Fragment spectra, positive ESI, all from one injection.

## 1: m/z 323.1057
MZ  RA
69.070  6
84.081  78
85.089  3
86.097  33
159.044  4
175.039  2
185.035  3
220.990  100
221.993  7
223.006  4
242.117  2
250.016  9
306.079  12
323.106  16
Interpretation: Fragment formulas: 306.079 C15H16NO4S+, 250.016 C11H8NO4S+, 86.097 C5H12N+, 84.081 C5H10N+, 69.070 C5H9+. C15H19N2O4S+; most likely C15H18N2O4S as [M+H]+. No structure assigned. Confidence 0.71. Retention time: 947 s.

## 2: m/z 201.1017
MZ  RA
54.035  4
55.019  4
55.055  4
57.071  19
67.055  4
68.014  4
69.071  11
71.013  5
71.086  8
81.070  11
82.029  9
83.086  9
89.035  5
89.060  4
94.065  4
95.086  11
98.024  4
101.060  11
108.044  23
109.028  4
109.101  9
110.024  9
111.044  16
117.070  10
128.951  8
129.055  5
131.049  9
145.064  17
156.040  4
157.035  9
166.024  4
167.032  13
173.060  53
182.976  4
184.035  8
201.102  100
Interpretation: By mass alone: 108.044 C6H6NO+, 95.086 C7H11+, 81.070 C6H9+, 69.071 C5H9+, 57.071 C4H9+. Retention time: 949 s.

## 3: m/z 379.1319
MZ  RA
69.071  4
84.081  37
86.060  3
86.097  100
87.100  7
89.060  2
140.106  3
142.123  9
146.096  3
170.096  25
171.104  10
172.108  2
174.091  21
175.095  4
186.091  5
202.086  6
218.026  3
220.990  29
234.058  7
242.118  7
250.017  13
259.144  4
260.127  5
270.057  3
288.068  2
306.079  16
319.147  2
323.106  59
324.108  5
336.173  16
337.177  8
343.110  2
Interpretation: Assigned ions: 323.106 C15H19N2O4S+, 86.097 C5H12N+, 84.081 C5H10N+. C18H23N2O5S+; most likely C18H22N2O5S as [M+H]+. No structure assigned. Confidence 0.81. Retention time: 956 s.

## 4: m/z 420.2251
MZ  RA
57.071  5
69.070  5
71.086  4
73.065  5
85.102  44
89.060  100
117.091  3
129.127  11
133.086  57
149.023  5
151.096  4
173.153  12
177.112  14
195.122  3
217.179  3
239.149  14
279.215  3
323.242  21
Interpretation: Assigned ions: 323.242 C16H35O6+, 239.149 C10H23O6+, 177.112 C8H17O4+, 133.086 C6H13O3+, 89.060 C4H9O2+, 85.102 C6H13+. Tentatively CCCCCCOCCOCCOCCOCCOCCOS(=O)(=O)O (C16H34O9S, [M+NH4]+). Class: Organic sulfuric acids and derivatives. Confidence 0.54. Retention time: 962 s.
Candidates for C16H34O9S [M+NH4]+, with the chance of each: CCCCCCOCCOCCOCCOCCOCCOS(=O)(=O)O 54%; not listed 46%

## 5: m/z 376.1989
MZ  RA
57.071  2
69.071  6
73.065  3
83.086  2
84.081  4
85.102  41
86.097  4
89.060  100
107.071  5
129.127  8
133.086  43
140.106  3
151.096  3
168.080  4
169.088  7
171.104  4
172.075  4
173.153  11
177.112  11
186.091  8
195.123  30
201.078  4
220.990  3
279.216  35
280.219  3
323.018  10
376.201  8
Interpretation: Fragments: 133.086 C6H13O3+, 89.060 C4H9O2+. Tentatively CCCCCCOCCOCCOCCOCCOS(=O)(=O)O (C14H30O8S, [M+NH4]+). Confidence 0.60. Retention time: 965 s.
Candidates for C14H30O8S [M+NH4]+, with the chance of each: CCCCCCOCCOCCOCCOCCOS(=O)(=O)O 60%; not listed 40%

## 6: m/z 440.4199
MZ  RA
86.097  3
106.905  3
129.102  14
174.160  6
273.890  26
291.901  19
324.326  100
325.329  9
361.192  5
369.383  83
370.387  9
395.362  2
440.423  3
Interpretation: Ranked ion formulas (unconfirmed): C26H54N3O2+ (score 0.58, explains 60%). If right, neutral C26H53N3O2, [M+H]+. If C26H54N3O2+: main product ions: 369.383 C23H49N2O+, 324.326 C21H42NO+, 174.160 C8H20N3O+, 129.102 C6H13N2O+. Retention time: 985 s.

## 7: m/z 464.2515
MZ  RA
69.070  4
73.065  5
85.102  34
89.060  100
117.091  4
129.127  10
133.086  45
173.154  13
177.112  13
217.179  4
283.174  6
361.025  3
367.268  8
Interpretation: Main product ions: 133.086 C6H13O3+, 89.060 C4H9O2+, 85.102 C6H13+. [M+NH4]+ of C18H38O10S; a weak lead is CCCCCCOCCOCCOCCOCCOCCOCCOS(=O)(=O)O or something close to it. Confidence 0.52. Retention time: 1000 s.
Candidates for C18H38O10S [M+NH4]+, with the chance of each: CCCCCCOCCOCCOCCOCCOCCOCCOS(=O)(=O)O 39%; not listed 61%

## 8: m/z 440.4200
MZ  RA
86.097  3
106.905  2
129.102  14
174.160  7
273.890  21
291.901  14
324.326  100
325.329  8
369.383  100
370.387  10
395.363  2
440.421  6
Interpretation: Ranked ion formulas (unconfirmed): C26H54N3O2+ (score 0.58, explains 65%). If right, neutral C26H53N3O2, [M+H]+. If C26H54N3O2+: main product ions: 369.383 C23H49N2O+, 324.326 C21H42NO+. Retention time: 1019 s.

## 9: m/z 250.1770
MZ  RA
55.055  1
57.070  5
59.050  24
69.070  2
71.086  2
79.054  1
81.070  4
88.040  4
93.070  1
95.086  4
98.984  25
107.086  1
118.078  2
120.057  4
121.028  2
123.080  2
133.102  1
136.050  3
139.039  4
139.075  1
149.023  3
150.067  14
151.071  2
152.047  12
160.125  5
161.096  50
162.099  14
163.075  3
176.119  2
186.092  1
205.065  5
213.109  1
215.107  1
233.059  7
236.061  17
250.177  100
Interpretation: Composition C13H25NNaO2+; not identified further. Another ion of the same compound would help confirm this. Retention time: 1060 s.

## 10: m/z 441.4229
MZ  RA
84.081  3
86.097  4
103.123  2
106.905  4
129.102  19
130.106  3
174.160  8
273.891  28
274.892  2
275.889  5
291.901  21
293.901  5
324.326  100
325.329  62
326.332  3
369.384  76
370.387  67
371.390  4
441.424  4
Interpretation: By mass alone: 174.160 C8H20N3O+, 129.102 C6H13N2O+. Retention time: 1093 s.

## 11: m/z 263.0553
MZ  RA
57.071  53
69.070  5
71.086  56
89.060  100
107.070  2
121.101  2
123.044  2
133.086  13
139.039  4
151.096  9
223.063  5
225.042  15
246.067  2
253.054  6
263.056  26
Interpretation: Ranked ion formulas (unconfirmed): C8H16NaO6S+ (score 0.09, explains 82%). By mass alone: 57.071 C4H9+. Retention time: 1094 s.

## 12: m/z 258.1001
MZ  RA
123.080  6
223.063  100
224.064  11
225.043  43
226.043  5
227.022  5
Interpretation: Likely siloxane background ion. Confidence 0.95. Retention time: 1097 s.

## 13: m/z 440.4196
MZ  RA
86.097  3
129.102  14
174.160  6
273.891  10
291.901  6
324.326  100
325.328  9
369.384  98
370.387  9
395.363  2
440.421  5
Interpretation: Ranked ion formulas (unconfirmed): C26H54N3O2+ (score 0.81, explains 71%). If right, neutral C26H53N3O2, [M+H]+. If C26H54N3O2+: peaks explained: 369.384 C23H49N2O+, 324.326 C21H42NO+, 174.160 C8H20N3O+, 129.102 C6H13N2O+. Retention time: 1100 s.

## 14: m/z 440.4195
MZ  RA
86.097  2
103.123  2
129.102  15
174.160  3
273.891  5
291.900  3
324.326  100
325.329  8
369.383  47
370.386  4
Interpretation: Ranked ion formulas (unconfirmed): C26H54N3O2+ (score 0.81, explains 72%). If right, neutral C26H53N3O2, [M+H]+. If C26H54N3O2+: main product ions: 369.383 C23H49N2O+, 324.326 C21H42NO+, 129.102 C6H13N2O+. Retention time: 1146 s.

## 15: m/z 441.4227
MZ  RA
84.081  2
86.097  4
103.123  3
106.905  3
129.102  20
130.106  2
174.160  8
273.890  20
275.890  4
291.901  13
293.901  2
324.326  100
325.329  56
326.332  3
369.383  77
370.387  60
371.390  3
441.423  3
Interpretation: By mass alone: 174.160 C8H20N3O+, 129.102 C6H13N2O+. Retention time: 1175 s.

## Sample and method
Source given for the study: environmental samples
Sample metadata: method: carboxylic derivatization
Title: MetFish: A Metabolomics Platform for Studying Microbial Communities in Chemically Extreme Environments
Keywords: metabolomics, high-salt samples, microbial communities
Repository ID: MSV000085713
